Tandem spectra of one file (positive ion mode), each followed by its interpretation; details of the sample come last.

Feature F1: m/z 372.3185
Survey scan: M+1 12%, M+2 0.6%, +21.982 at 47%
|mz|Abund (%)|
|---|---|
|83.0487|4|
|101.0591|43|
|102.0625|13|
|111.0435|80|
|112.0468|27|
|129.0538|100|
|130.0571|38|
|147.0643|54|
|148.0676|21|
[M+H]+ of C22H42O4, probably Di(2-ethylhexyl) adipate, CCCCC(CC)COC(=O)CCCCC(=O)OCC(CC)CCCC. Likely class: Fatty Acyls. The selected precursor is its M+1 isotope peak. (p = 0.70). RT 7.8 min. Energy setting: 27.

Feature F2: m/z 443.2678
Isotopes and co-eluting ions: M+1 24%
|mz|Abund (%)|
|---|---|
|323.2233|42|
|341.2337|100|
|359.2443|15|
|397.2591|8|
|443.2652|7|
Formula candidates: C22H40N2O5P+, score 0.10. RT 7.3 min. Energy setting: 27.

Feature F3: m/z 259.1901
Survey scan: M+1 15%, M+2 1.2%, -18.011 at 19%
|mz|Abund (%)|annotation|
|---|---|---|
|83.0487|10|C5H7O+|
|101.0591|100|C5H9O2+|
|111.0434|91|C6H7O2+|
|129.0538|65|C6H9O3+|
|147.0641|31|C6H11O4+|
Likely Mono(2-ethylhexyl) adipate, CCCCC(CC)COC(=O)CCCCC(=O)O or a close isomer (C14H26O4, [M+H]+). Likely class: Fatty Acyls. (p = 0.81). RT 7.9 min. Energy setting: 27.
Possible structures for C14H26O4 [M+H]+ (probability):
0.40 Mono(2-ethylhexyl) adipate, CCCCC(CC)COC(=O)CCCCC(=O)O
0.04 Diisobutyl adipate, CC(C)COC(=O)CCCCC(=O)OCC(C)C
0.56 something else

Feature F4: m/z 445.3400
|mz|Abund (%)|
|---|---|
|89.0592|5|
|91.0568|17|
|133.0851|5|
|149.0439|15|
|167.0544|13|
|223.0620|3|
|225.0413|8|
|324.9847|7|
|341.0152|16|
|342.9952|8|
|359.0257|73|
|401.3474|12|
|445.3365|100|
Likely siloxane background ion. (p = 0.95) The spectrum may be mixed. RT 7.6 min. Energy setting: 27.

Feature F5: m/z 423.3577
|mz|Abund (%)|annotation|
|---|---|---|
|84.0439|15|C4H6NO+|
|89.0592|5||
|96.0438|4|C5H6NO+|
|98.0594|5|C5H8NO+|
|114.0543|5|C5H8NO2+|
|128.0333|5|C5H6NO3+|
|129.0649|12|C5H9N2O2+|
|130.0491|17|C5H8NO3+|
|140.0334|19|C6H6NO3+|
|142.0490|10|C6H8NO3+|
|147.0755|10|C5H11N2O3+|
|296.3291|4|C20H42N+|
|312.3239|12|C20H42NO+|
|350.3390|7|C23H44NO+ (loss of C2H3NO2)|
|362.3394|14|C24H44NO+ (loss of CH3NO2)|
|363.3701|5||
|378.3339|100|C24H44NO2+ (loss of CH3NO)|
|379.3652|5|C24H47N2O+ (loss of CO2)|
|382.2977|6||
|405.3695|5||
|406.3288|27|C25H44NO3+ (loss of NH3)|
|423.3548|10|C25H47N2O3+ (precursor)|
Ion formula probably C25H47N2O3+. (p = 0.89) The spectrum may be mixed. RT 7.6 min. Energy setting: 27.

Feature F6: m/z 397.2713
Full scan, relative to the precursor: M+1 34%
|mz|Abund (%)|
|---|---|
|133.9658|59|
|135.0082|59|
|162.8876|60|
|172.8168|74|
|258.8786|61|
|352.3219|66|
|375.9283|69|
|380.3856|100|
Composition C21H42KO4+; not identified further. Another ion of the same compound would help confirm this. Some main peaks are unassigned, so the spectrum may be mixed. RT 7.6 min. Energy setting: 27.

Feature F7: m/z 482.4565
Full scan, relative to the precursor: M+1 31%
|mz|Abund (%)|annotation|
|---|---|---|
|81.9240|2||
|89.0592|20||
|133.0852|17||
|148.8274|2||
|148.8368|2||
|148.8482|5||
|148.8583|2||
|148.8692|2||
|171.1363|3|C10H19O2+|
|177.1106|6||
|200.1994|30|C12H26NO+|
|220.9321|2||
|226.2154|2|C14H28NO+|
|228.2300|2|C14H30NO+|
|253.2138|5|C16H29O2+|
|254.2456|2|C16H32NO+|
|256.2619|8|C16H34NO+|
|283.1735|13||
|309.2763|21|C20H37O2+|
|338.3393|3|C22H44NO+|
|401.0639|2||
|482.4533|100|C30H60NO3+ (precursor)|
Ion formula probably C30H60NO3+. (p = 0.67). RT 7.6 min. Energy setting: 27.

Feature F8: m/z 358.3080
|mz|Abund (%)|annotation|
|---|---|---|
|81.0693|26|C6H9+|
|82.0727|10||
|83.0849|10|C6H11+|
|93.0693|16|C7H9+|
|94.0726|11||
|95.0849|41|C7H11+|
|96.0884|10||
|107.0848|21|C8H11+|
|108.0882|12||
|109.1006|100|C8H13+|
|110.1039|46||
|121.1002|21|C9H13+|
|123.1159|27|C9H15+|
|127.1108|26|C8H15O+|
|128.1145|12||
|135.1158|14|C10H15+|
|136.1194|11||
|149.1313|20|C11H17+|
|150.1346|16||
|164.1501|12||
|215.1777|9||
|340.3054|14||
A weak lead: FA 22:2 amide, C22H41NO, [M+Na]+. Another ion of the same compound would help confirm this. (p = 0.55) The spectrum may be mixed. RT 7.6 min. Energy setting: 27.

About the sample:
Organism: Helicoverpa armigera
Acquired on: Thermo Fusion Tribrid Orbitrap
Method: positive mode
Time: late response (48 h)
Material: whole larvae
Medium: artificial diet
Treatment: artificial diet (control)
Sample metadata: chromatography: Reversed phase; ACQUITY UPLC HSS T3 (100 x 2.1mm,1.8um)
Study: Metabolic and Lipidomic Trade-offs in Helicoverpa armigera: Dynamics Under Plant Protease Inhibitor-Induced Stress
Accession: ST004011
